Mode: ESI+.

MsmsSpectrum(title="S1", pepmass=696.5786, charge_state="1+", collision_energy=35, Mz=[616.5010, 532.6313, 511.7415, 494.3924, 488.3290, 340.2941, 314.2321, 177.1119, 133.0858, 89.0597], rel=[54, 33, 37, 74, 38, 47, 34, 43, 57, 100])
Tentative composition C41H78NO7+. It comes off at 4.7 min.

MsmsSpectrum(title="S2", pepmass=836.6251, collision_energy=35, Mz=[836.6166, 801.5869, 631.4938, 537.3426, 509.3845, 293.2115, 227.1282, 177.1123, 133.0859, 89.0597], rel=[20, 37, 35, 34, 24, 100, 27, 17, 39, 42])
Mass differences fit H2O + NH3 to 801.5869. By mass alone: 89.0597 C4H9O2+. No confident formula. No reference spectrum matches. The spectrum may be mixed. It comes off at 4.7 min.

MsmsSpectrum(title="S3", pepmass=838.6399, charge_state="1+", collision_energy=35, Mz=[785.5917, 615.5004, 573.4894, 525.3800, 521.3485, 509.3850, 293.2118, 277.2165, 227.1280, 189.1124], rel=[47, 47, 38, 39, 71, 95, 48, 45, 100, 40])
No confident formula. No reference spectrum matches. It comes off at 4.7 min.

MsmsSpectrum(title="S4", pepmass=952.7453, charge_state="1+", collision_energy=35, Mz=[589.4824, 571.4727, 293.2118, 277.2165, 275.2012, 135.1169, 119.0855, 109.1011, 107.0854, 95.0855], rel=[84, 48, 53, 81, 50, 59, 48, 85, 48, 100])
By mass alone: 119.0855 C9H11+, 109.1011 C8H13+, 107.0854 C8H11+, 95.0855 C7H11+. No confident formula. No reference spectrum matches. It comes off at 4.8 min.

MsmsSpectrum(title="S5", pepmass=812.6247, collision_energy=35, Mz=[677.5010, 589.4844, 521.3488, 483.3697, 467.3748, 421.2605, 277.2168, 227.1281, 189.1124, 125.0961], rel=[26, 35, 67, 72, 29, 31, 38, 100, 38, 32], assignment=["", "C37H65O5+", "", "C28H51O6+", "C28H51O5+", "C27H35NO3+•", "C18H29O2+", "C12H19O4+", "C9H17O4+", "C8H13O+"])
Tentative composition C46H86NO10+. Confidence 0.83. It comes off at 4.9 min.

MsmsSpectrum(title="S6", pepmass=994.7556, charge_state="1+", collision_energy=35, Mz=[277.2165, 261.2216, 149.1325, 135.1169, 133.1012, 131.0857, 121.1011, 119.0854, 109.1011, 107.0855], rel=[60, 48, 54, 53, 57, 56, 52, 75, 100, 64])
By mass alone: 149.1325 C11H17+, 131.0857 C10H11+, 119.0854 C9H11+, 109.1011 C8H13+, 107.0855 C8H11+. No confident formula. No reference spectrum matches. It comes off at 4.9 min.

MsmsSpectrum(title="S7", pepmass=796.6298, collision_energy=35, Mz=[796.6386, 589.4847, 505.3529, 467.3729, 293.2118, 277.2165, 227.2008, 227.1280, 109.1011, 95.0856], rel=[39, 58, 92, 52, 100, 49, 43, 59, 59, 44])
By mass alone: 109.1011 C8H13+, 95.0856 C7H11+. No confident formula. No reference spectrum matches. It comes off at 4.7 min.

MsmsSpectrum(title="S8", pepmass=668.5467, collision_energy=35, Mz=[633.5045, 615.4998, 533.4212, 493.3898, 339.2901, 229.1435, 133.0859, 109.1011, 95.0854, 89.0596], rel=[22, 29, 41, 100, 63, 18, 27, 25, 17, 48], assignment=["", "C39H67O5+ (2 H2O + NH3 lost)", "", "C30H53O5+ (C9H21NO2 lost)", "C21H39O3+", "C12H21O4+", "", "C8H13+", "C7H11+", ""])
Tentative composition C39H74NO7+. The spectrum may be mixed. It comes off at 4.7 min.

MsmsSpectrum(title="S9", pepmass=756.6360, collision_energy=35, Mz=[615.4969, 533.4215, 493.3909, 339.2898, 229.1435, 227.1281, 177.1122, 133.0859, 95.0854, 89.0597], rel=[26, 51, 39, 34, 25, 27, 35, 85, 23, 100], assignment=["", "", "", "C21H39O3+", "C12H21O4+", "C12H19O4+", "", "", "C7H11+", ""])
Tentative composition C44H86NO8+. This scan alone may not settle the call. Confidence 0.78. The spectrum may be mixed. It comes off at 4.8 min.

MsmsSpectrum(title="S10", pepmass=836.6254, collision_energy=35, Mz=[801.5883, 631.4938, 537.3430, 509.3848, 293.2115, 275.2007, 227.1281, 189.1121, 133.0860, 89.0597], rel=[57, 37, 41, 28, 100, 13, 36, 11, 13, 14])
Mass differences fit H2O + NH3 to 801.5883. By mass alone: 89.0597 C4H9O2+. No confident formula. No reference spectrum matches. It comes off at 4.8 min.

MsmsSpectrum(title="S11", pepmass=673.5018, charge_state="1+", collision_energy=35, Mz=[673.5019, 559.3969, 533.3817, 391.2470, 335.2199, 184.0733, 177.1124, 133.0859, 103.0389, 89.0596], rel=[100, 1, 2, 2, 5, 1, 1, 2, 1, 2], assignment=["precursor", "C32H56NaO6+ (C7H14O lost)", "", "", "C18H32NaO4+", "C9H12O4+•", "", "", "C4H7O3+", ""])
Tentative composition C39H70NaO7+. It comes off at 4.7 min.

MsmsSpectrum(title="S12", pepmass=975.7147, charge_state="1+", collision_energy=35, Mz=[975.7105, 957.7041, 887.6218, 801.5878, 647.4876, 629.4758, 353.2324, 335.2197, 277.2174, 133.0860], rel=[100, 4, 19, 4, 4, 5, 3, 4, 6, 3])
Mass differences fit H2O to 957.7041. No confident formula. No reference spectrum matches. It comes off at 4.8 min.

MsmsSpectrum(title="S13", pepmass=982.7874, collision_energy=35, Mz=[894.6141, 777.7709, 617.5106, 615.4979, 589.4838, 493.3901, 467.9439, 259.2058, 177.1127, 109.1010], rel=[100, 61, 71, 89, 73, 80, 69, 67, 66, 59], assignment=["", "", "C46H65+", "C39H67O5+", "C37H65O5+", "C30H53O5+", "", "C18H27O+", "", "C8H13+"])
Tentative composition C64H104NO6+. Confidence 0.60. It comes off at 4.7 min.

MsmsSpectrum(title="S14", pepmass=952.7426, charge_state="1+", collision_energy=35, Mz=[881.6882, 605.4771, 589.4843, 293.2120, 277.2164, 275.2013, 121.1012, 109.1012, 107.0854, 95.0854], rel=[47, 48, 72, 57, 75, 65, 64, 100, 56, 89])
By mass alone: 109.1012 C8H13+, 107.0854 C8H11+, 95.0854 C7H11+. No confident formula. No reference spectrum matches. It comes off at 4.7 min.

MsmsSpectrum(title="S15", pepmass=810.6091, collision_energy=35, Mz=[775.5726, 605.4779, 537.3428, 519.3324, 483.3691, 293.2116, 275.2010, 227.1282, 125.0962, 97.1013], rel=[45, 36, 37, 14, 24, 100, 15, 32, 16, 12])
Mass differences fit H2O + NH3 to 775.5726. By mass alone: 125.0962 C8H13O+, 97.1013 C7H13+. No confident formula. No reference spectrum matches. It comes off at 4.8 min.

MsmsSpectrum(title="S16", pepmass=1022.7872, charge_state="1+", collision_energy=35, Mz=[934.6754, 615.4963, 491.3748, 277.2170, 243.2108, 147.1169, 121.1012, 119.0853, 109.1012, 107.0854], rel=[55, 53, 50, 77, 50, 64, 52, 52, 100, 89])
By mass alone: 147.1169 C11H15+, 119.0853 C9H11+, 109.1012 C8H13+, 107.0854 C8H11+. No confident formula. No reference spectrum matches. It comes off at 4.8 min.

MsmsSpectrum(title="S17", pepmass=812.6246, collision_energy=35, Mz=[759.5765, 677.4991, 589.4830, 521.3480, 483.3691, 421.2596, 277.2164, 227.1281, 189.1124, 125.0962], rel=[35, 41, 40, 72, 96, 38, 54, 100, 40, 40], assignment=["C46H79O8+ (2 H2O + NH3 lost)", "", "C37H65O5+", "", "C28H51O6+", "C24H37O6+", "C18H29O2+", "C12H19O4+", "C9H17O4+", "C8H13O+"])
Ion C46H86NO10+, likely [M+NH4]+ of C46H82O10; structure open. Confidence 0.82. It comes off at 4.8 min.

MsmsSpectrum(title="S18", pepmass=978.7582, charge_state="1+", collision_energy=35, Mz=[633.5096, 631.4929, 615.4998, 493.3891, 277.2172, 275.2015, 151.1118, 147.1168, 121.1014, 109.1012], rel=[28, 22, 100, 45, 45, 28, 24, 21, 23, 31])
By mass alone: 151.1118 C10H15O+, 147.1168 C11H15+, 109.1012 C8H13+. No confident formula. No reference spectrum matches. It comes off at 4.8 min.

MsmsSpectrum(title="S19", pepmass=666.5316, collision_energy=35, Mz=[631.4944, 491.3748, 367.2492, 339.2903, 293.2115, 133.0860, 109.1011, 95.0855, 89.0596, 81.0698], rel=[77, 9, 21, 44, 100, 8, 7, 9, 10, 11], assignment=["C39H67O6+ (H2O + NH3 lost)", "C30H51O5+ (C9H21NO2 lost)", "C21H35O5+", "C21H39O3+", "C18H29O3+", "", "C8H13+", "C7H11+", "", "C6H9+"])
Ion C39H72NO7+, likely [M+NH4]+ of C39H68O7; structure open. Confidence 0.82. It comes off at 4.7 min.

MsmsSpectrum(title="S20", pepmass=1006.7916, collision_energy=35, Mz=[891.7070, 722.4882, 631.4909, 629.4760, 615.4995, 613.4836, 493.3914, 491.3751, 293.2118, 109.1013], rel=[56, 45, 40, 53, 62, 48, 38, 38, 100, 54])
By mass alone: 109.1013 C8H13+. No confident formula. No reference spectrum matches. It comes off at 4.7 min.

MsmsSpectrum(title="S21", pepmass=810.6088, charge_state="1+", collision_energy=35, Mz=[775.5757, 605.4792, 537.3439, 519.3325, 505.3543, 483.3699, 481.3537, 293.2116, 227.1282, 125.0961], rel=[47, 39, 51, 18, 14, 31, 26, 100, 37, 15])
By mass alone: 125.0961 C8H13O+. No confident formula. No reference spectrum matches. It comes off at 4.7 min.

MsmsSpectrum(title="S22", pepmass=696.5779, charge_state="1+", collision_energy=35, Mz=[633.5040, 615.4993, 533.4218, 493.3896, 430.8646, 351.2534, 339.2903, 177.1128, 133.0863, 89.0597], rel=[30, 54, 59, 90, 25, 28, 100, 27, 43, 81], assignment=["", "C39H67O5+ (C2H11NO2 lost)", "", "C30H53O5+", "", "C21H35O4+", "C21H39O3+", "", "", ""])
Tentative composition C41H78NO7+. This scan alone may not settle the call. Confidence 0.70. It comes off at 4.7 min.

MsmsSpectrum(title="S23", pepmass=812.6235, collision_energy=35, Mz=[777.5837, 759.5787, 637.4687, 589.4832, 521.3482, 483.3692, 277.2164, 227.1279, 189.1124, 125.0960], rel=[38, 43, 32, 50, 91, 84, 38, 100, 52, 36], assignment=["", "C46H79O8+ (2 H2O + NH3 lost)", "C37H65O8+ (C9H21NO2 lost)", "C37H65O5+", "", "C28H51O6+", "C18H29O2+", "C12H19O4+", "C9H17O4+", "C8H13O+"])
Ion C46H86NO10+, likely [M+NH4]+ of C46H82O10; structure open. Confidence 0.81. It comes off at 4.7 min.

MsmsSpectrum(title="S24", pepmass=756.6354, collision_energy=35, Mz=[533.4211, 493.3905, 339.2905, 229.1436, 177.1122, 134.0892, 133.0860, 117.0910, 89.0596, 87.0440], rel=[77, 21, 27, 14, 33, 14, 70, 15, 100, 20], assignment=["", "", "C21H39O3+", "C12H21O4+", "", "", "", "C6H13O2+", "", "C4H7O2+"])
Tentative composition C44H86NO8+. This scan alone may not settle the call. Confidence 0.78. The spectrum may be mixed. It comes off at 4.7 min.

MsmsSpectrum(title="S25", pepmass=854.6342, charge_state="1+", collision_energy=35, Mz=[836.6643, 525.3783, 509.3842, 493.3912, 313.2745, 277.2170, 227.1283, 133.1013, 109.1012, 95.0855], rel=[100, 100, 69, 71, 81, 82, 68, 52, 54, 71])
By mass alone: 109.1012 C8H13+, 95.0855 C7H11+. No confident formula. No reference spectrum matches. It comes off at 4.7 min.

MsmsSpectrum(title="S26", pepmass=671.4870, collision_energy=35, Mz=[671.4874, 653.4755, 618.5175, 583.3973, 340.2942, 333.2044, 177.1121, 133.0859, 89.0597, 87.0440], rel=[100, 3, 3, 2, 2, 3, 2, 6, 7, 2], assignment=["precursor", "C39H66NaO6+ (H2O lost)", "", "C34H56NaO6+ (C5H12O lost)", "", "C18H30NaO4+", "", "", "", "C4H7O2+"])
Tentative composition C39H68NaO7+. It comes off at 4.7 min.

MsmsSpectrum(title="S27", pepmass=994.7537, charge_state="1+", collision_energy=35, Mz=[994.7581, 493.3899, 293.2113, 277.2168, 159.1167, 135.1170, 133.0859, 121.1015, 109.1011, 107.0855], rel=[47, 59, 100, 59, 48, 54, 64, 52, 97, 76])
By mass alone: 159.1167 C12H15+, 109.1011 C8H13+, 107.0855 C8H11+. No confident formula. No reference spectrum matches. It comes off at 4.7 min.

MsmsSpectrum(title="S28", pepmass=464.4318, collision_energy=35, Mz=[447.4068, 195.1230, 177.1122, 149.0235, 133.0860, 89.0597, 87.0442, 85.1012, 73.0284, 71.0855], rel=[12, 7, 10, 100, 25, 35, 6, 28, 6, 39], assignment=["", "C8H19O5+", "", "", "", "", "C4H7O2+", "C6H13+", "C3H5O2+", "C5H11+"])
Ion formula C26H58NO5+; adduct and structure open. This scan alone may not settle the call. Confidence 0.96. The spectrum may be mixed. It comes off at 4.7 min.

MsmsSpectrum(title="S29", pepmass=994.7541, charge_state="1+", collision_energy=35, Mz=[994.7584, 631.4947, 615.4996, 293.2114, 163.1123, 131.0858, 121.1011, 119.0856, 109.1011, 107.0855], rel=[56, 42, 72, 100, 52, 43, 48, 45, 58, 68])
By mass alone: 163.1123 C11H15O+, 131.0858 C10H11+, 119.0856 C9H11+, 109.1011 C8H13+, 107.0855 C8H11+. No confident formula. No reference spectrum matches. It comes off at 4.7 min.

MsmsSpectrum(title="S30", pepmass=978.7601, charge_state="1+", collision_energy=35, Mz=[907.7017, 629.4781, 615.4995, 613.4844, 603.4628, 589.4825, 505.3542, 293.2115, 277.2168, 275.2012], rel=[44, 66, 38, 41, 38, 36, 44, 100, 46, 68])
No confident formula. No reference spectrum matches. It comes off at 4.7 min.

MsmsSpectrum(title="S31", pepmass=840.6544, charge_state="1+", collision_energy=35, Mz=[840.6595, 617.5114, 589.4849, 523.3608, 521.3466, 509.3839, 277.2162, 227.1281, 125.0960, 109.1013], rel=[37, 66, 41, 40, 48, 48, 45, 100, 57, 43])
By mass alone: 125.0960 C8H13O+, 109.1013 C8H13+. No confident formula. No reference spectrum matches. It comes off at 4.9 min.

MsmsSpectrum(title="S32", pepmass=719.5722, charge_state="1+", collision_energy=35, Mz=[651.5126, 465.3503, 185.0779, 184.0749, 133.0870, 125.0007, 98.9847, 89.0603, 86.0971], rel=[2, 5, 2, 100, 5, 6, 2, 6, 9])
By mass alone: 89.0603 C4H9O2+, 86.0971 C5H12N+. No confident formula. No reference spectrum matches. It comes off at 4.8 min.

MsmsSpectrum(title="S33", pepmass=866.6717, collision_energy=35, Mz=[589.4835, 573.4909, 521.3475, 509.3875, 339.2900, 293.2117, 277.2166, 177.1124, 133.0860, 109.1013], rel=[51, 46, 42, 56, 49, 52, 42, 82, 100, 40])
By mass alone: 109.1013 C8H13+. No confident formula. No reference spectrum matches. The spectrum may be mixed. It comes off at 4.7 min.

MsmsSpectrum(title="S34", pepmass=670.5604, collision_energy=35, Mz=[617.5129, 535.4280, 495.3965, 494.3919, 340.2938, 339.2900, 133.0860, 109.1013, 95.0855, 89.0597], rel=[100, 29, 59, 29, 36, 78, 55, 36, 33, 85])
By mass alone: 109.1013 C8H13+, 95.0855 C7H11+, 89.0597 C4H9O2+. No confident formula. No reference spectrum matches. It comes off at 4.7 min.

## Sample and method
Source: Homo sapiens
Mass spectrometer: Obitrap ID-X Tribrid
Method: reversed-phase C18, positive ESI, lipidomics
Material: tibial bone
Time: 2-10 days (fresh, pre-placement)
Decomposition stage: Fresh
Clinical group: deceased body donor
Dataset: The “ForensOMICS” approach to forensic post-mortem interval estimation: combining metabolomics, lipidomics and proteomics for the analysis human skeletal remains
